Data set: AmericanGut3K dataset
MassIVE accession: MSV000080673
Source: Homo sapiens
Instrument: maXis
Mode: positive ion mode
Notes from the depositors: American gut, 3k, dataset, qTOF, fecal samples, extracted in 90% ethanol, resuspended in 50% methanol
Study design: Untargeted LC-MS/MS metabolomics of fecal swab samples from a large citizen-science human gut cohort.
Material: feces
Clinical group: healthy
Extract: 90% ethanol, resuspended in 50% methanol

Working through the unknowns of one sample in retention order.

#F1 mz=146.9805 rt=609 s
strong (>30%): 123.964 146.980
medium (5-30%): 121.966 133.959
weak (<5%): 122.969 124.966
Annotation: Likely inorganic or metal-containing ion.

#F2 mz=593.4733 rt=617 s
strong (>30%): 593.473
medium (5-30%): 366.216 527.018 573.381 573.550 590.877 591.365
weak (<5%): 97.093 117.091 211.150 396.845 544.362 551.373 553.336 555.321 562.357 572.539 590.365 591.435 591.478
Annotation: Ion formula probably C36H65O6+. A better scan would help confirm this.

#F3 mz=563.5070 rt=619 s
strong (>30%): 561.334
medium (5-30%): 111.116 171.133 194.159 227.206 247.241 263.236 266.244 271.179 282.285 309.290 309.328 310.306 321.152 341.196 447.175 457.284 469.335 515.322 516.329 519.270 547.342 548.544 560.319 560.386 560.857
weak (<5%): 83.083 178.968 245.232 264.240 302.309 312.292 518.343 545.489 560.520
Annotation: The ion is C36H67O4+. A better scan would help confirm this. Some main peaks are unassigned, so the spectrum may be mixed.

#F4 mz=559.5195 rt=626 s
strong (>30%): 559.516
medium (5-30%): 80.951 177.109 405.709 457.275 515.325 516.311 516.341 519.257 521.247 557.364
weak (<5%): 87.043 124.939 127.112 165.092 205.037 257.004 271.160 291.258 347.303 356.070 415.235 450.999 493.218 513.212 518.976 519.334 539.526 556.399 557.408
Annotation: Ion formula probably C34H68N2NaO2+. Another ion of the same compound would help confirm this.

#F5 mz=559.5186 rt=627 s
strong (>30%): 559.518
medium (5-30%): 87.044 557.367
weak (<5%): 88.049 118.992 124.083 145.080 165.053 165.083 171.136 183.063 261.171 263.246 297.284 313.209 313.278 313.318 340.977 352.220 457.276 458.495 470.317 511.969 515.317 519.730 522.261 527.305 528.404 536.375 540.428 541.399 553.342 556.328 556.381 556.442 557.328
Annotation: Ion formula probably C34H68N2NaO2+. Another ion of the same compound would help confirm this.

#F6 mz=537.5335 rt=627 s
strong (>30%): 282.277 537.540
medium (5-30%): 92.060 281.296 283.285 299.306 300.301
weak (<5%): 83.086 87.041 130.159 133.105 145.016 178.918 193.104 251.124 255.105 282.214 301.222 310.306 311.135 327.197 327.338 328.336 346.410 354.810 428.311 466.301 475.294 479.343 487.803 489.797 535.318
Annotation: Formula candidates: C34H69N2O2+ 0.26.

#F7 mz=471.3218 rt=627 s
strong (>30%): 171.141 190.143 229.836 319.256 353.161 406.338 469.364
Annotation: Ion formula probably C28H43N2O4+.

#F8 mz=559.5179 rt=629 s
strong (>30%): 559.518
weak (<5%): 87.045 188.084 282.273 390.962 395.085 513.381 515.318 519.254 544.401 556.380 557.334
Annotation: Ion formula probably C34H68N2NaO2+. Another ion of the same compound would help confirm this.

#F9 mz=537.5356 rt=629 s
strong (>30%): 282.280 [C18H36NO+] 537.534 [C34H69N2O2+ precursor]
medium (5-30%): 281.294 [C18H37N2+] 283.283 299.306 [C18H39N2O+] 300.310
weak (<5%): 99.114 137.064 205.193 254.238 282.020 282.173 284.186 284.284 311.300 332.951 345.197 459.329 477.288 479.329 491.430 520.489 535.286
Annotation: Likely formula C34H68N2O2 ([M+H]+, ion C34H69N2O2+). A better scan would help confirm this.
Candidates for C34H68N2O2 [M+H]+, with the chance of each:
N-[2-(hexadecanoylamino)ethyl]hexadecanamide, CCCCCCCCCCCCCCCC(=O)NCCNC(=O)CCCCCCCCCCCCCCC: 45%
something else: 55%
